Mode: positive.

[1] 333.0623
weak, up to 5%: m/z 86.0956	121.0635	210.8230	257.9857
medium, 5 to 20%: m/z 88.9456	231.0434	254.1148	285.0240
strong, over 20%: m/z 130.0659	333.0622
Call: Likely Sulfadimethoxine, COc1cc(NS(=O)(=O)c2ccc(N)cc2)nc(OC)n1 or a close isomer (C12H14N4O4S, [M+Na]+). This ion alone may not settle the call. tR 3.4 min.
Annotated peaks: 333.0622: C12H14N4NaO4S+ precursor | 231.0434: C8H11N2O4S+ | 130.0659: C9H8N+ | 121.0635: C6H7N3+•

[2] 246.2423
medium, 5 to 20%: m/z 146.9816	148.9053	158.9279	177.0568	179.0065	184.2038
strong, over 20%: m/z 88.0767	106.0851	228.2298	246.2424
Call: Tentative composition C14H32NO2+. tR 3.6 min.

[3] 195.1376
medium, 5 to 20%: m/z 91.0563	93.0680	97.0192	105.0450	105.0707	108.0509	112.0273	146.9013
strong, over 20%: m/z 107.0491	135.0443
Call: Ion formula C12H19O2+; adduct and structure open. A better scan would help confirm this. Some main peaks are unassigned, so the spectrum may be mixed. tR 4.1 min.

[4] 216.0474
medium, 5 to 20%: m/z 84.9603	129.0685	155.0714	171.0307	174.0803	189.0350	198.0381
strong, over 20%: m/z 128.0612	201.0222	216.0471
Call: Tentative composition C12H10NOS+. tR 4.3 min.

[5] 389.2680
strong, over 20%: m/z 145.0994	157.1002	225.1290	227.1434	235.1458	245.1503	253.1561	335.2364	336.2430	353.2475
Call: Ion C24H37O4+, likely [M+H]+ of C24H36O4; structure open. tR 4.4 min.

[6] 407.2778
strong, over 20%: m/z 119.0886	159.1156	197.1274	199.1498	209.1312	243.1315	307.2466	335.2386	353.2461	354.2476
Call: Tentative composition C24H39O5+. Some main peaks are unassigned, so the spectrum may be mixed. tR 4.4 min.

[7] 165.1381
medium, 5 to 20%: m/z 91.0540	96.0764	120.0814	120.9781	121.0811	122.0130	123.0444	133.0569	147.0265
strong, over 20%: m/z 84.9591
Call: Neutral losses: C2H7N to 120.0814. By mass alone: 120.0814 C8H10N+, 91.0540 C7H7+. tR 4.5 min.

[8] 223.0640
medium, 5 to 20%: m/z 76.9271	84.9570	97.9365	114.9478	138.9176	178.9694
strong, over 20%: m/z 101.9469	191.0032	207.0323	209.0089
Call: Tentative composition C9H19S3+. A better scan would help confirm this. Some main peaks are unassigned, so the spectrum may be mixed. tR 4.5 min.

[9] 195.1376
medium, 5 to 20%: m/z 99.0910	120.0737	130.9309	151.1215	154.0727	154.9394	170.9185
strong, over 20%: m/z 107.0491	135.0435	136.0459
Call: Tentative composition C12H19O2+. A better scan would help confirm this. Some main peaks are unassigned, so the spectrum may be mixed. tR 4.7 min.

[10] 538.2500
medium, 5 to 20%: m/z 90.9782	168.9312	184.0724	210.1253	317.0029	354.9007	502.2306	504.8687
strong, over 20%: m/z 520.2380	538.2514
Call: Neutral losses: H2O to 520.2380, 2 H2O to 502.2306. Ranked ion formulas (unconfirmed): C30H34F2N3O4+, score 0.13. tR 4.8 min.

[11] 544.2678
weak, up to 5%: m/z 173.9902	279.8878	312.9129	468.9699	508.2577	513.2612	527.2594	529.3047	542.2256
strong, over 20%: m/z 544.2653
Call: Tentative composition C31H39NNaO6+. A better scan would help confirm this. tR 4.8 min.

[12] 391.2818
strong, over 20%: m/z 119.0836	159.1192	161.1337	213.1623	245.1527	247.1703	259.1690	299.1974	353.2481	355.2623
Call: Ion formula C24H39O4+; adduct and structure open. A better scan would help confirm this. tR 4.8 min.

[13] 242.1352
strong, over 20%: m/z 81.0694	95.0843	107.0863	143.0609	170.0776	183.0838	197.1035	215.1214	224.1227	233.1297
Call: No annotation. tR 4.9 min.

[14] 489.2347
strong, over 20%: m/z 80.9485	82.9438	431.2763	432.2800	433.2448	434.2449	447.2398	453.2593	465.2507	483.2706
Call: Neutral losses: HCl to 453.2593. tR 4.9 min.

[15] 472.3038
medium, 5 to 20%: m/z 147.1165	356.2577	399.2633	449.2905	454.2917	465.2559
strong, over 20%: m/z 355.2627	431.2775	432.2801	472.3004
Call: [M+Na]+ of C26H43NO5; a weak lead is glycodeoxycholic acid, CC(CCC(=O)NCC(=O)O)C1CCC2C3CCC4CC(O)CCC4(C)C3CC(O)C12C or something close to it. A better scan would help confirm this. tR 5.0 min.
Annotated peaks: 472.3004: C26H43NNaO5+ precursor | 454.2917: C26H41NNaO4+ (H2O lost) | 147.1165: C11H15+
Possible structures for C26H43NO5 [M+Na]+ (probability): glycodeoxycholic acid, CC(CCC(=O)NCC(=O)O)C1CCC2C3CCC4CC(O)CCC4(C)C3CC(O)C12C, p=23% | CC(CCC(=O)O)C1CCC2C3CCC4CC(OC(=O)CN)CCC4(C)C3CC(O)C12C, p=5% | none of these, p=72%

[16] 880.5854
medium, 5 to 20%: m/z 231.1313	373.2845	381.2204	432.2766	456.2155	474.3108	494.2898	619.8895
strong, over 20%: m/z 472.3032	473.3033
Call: Unassigned. tR 5.0 min.

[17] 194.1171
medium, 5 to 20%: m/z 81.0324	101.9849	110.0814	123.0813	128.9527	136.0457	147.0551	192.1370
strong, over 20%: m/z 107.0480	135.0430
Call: Ion formula C11H16NO2+; adduct and structure open. A better scan would help confirm this. tR 5.1 min.

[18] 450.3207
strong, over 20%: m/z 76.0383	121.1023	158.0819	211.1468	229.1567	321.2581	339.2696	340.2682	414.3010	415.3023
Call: Ion formula C26H44NO5+; adduct and structure open. A better scan would help confirm this. tR 5.1 min.

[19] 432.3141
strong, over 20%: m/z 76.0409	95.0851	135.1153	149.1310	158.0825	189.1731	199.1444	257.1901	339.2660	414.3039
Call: Neutral losses: H2O to 414.3039. By mass alone: 95.0851 C7H11+. tR 5.1 min.

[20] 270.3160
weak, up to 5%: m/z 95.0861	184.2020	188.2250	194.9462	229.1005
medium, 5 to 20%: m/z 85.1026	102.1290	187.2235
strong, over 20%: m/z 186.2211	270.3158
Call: Ion formula C18H40N+; adduct and structure open. Likely class: Organonitrogen compounds. A better scan would help confirm this. tR 5.2 min.
Annotated peaks: 270.3158: C18H40N+ precursor | 186.2211: C12H28N+ (C6H12 lost)

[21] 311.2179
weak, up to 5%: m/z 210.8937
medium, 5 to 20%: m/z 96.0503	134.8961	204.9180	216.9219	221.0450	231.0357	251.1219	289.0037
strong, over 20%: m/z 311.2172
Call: Tentative composition C16H32NaO4+. This ion alone may not settle the call. tR 5.2 min.

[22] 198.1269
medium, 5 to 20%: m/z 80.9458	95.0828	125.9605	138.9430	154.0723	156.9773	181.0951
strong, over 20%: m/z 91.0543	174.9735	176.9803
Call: By mass alone: 91.0543 C7H7+. Commonly read as 91.0543 (benzyl or tropylium), though other structures fit. tR 5.4 min.

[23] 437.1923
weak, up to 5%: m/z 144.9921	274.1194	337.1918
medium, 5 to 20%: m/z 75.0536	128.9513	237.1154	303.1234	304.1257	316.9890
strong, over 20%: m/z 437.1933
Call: Tentative composition C24H30NaO6+. A better scan would help confirm this. tR 5.5 min.

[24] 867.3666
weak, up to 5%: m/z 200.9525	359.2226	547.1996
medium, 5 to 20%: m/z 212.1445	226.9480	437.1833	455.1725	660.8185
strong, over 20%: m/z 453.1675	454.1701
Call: Tentative composition C42H52N8NaO11+. tR 5.5 min.
Annotated peaks: 212.1445: C15H18N+ | 200.9525: C2HO11+

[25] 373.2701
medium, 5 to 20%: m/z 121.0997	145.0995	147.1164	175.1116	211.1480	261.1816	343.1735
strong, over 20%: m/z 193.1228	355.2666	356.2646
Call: Tentative composition C19H37N2O5+. A better scan would help confirm this. Some main peaks are unassigned, so the spectrum may be mixed. tR 5.6 min.

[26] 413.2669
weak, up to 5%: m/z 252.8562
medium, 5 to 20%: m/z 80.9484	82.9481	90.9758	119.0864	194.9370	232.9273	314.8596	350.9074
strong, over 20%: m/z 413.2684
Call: Tentative composition C24H38NaO4+. A better scan would help confirm this. tR 5.7 min.

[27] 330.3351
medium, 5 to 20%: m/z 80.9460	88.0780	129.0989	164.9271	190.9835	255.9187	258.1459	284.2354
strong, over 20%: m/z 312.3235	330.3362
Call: Ion formula C20H44NO2+; adduct and structure open. A better scan would help confirm this. tR 5.8 min.

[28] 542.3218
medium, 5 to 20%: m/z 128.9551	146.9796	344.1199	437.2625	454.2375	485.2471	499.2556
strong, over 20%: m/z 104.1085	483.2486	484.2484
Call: Tentatively the lipid LPC 18:2 (C26H50NO7P, [M+Na]+). tR 6.0 min.

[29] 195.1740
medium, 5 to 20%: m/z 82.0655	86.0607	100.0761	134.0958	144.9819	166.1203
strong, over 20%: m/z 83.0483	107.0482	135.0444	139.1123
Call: Ion C13H23O+, likely [M+H]+ of C13H22O; structure open. tR 6.2 min.

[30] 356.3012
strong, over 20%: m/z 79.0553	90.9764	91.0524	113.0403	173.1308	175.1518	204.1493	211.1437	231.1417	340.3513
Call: No confident match or formula. tR 6.3 min.

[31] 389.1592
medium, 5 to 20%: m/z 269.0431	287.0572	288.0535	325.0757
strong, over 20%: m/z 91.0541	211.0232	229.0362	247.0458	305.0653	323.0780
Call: Ranked ion formulas (unconfirmed): C20H23F2N4S+, score 0.89. The first would be C20H22F2N4S as [M+H]+. If C20H23F2N4S+: fragments: 305.0653 C14H11F2N4S+, 247.0458 C11H8FN4S+, 229.0362 C8H7F2N4S+, 91.0541 C7H7+. tR 6.4 min.

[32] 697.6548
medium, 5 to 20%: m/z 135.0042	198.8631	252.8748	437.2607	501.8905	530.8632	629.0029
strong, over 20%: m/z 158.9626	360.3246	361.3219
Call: Tentative composition C44H86N2NaO2+. A better scan would help confirm this. tR 6.4 min.
Annotated peaks: 361.3219: C23H41N2O+

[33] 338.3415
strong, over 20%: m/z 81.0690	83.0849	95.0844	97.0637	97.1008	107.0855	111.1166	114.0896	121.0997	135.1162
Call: Ion C22H44NO+, likely [M+H]+ of C22H43NO; structure open. Likely class: Fatty Acyls. tR 6.4 min.
Annotated peaks: 135.1162: C10H15+ | 111.1166: C8H15+ | 107.0855: C8H11+ | 97.1008: C7H13+ | 83.0849: C6H11+ | 81.0690: C6H9+

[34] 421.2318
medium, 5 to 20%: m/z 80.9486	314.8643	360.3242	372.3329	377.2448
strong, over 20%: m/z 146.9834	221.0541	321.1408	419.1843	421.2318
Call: Ion formula C18H39NaO7P+; adduct and structure open. A better scan would help confirm this. tR 6.5 min.

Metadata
Sample origin: Cutibacterium acnes
MS platform: maXis
Sample: medium: fecal culture medium with bile salts; extract: methanol; method: polar C18 reverse phase, positive ESI, maXis Q-ToF; strain: Propionibacterium acnes HL059PA1; time: 72 h anaerobic incubation; material: bacterial culture
Title: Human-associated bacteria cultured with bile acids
